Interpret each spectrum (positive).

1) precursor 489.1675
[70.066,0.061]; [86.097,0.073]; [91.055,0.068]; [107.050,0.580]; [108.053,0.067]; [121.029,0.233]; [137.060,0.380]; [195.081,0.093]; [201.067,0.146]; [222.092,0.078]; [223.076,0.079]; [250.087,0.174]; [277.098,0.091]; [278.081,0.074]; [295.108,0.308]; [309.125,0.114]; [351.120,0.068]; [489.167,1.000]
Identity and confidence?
Low-mass fragments fit 107.050 C7H7O+, 91.055 C7H7+, 86.097 C5H12N+, 70.066 C4H8N+. Formula: undetermined. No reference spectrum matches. RT 2.5 min.

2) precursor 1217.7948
[84.045,0.594] <C4H6NO+>; [84.082,1.000] <C5H10N+>; [86.097,0.723] <C5H12N+>; [101.072,0.196] <C4H9N2O+>; [102.056,0.201] <C4H8NO2+>; [104.054,0.133]; [110.072,0.288] <C5H8N3+>; [120.081,0.401] <C8H10N+>; [129.066,0.099] <C5H9N2O2+>; [129.103,0.697] <C6H13N2O+>; [136.076,0.119] <C8H10NO+>; [167.082,0.075] <C8H11N2O2+>; [181.097,0.072]; [195.077,0.078] <C9H11N2O3+>; [201.124,0.086] <C9H17N2O3+>; [226.120,0.082] <C10H16N3O3+>; [226.156,0.113] <C11H20N3O2+>; [631.342,0.092]
What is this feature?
Ion formula probably C59H105N14O13+. RT 2.7 min.

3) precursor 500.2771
[62.061,0.384] <C2H8NO+>; [67.055,0.376] <C5H7+>; [79.055,0.311] <C6H7+>; [81.071,0.342] <C6H9+>; [91.055,0.592] <C7H7+>; [93.071,0.360] <C7H9+>; [95.086,0.208] <C7H11+>; [105.071,0.385] <C8H9+>; [111.044,0.163] <C6H7O2+>; [117.070,0.395] <C9H9+>; [119.086,0.175] <C9H11+>; [129.070,0.186] <C10H9+>; [131.086,0.449] <C10H11+>; [145.101,0.209] <C11H13+>; [201.165,0.254] <C15H21+>; [267.211,0.324]; [285.221,0.319]; [359.259,1.000] <C23H35O3+>
What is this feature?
Tentatively the lipid LPE 20:5 (C25H42NO7P, [M+H]+). RT 2.7 min.

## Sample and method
Species: Mus musculus
Mass spectrometer: Q Exactive Plus
This injection: latitude and longitude as deposited: 35.19 N, 97.44 W; treatment: uninfected control; method: C8 reverse phase, positive polarity, ddMS2, Q Exactive Plus; material: lung tissue; health: healthy; extract: methanol-water then dichloromethane-methanol
Study: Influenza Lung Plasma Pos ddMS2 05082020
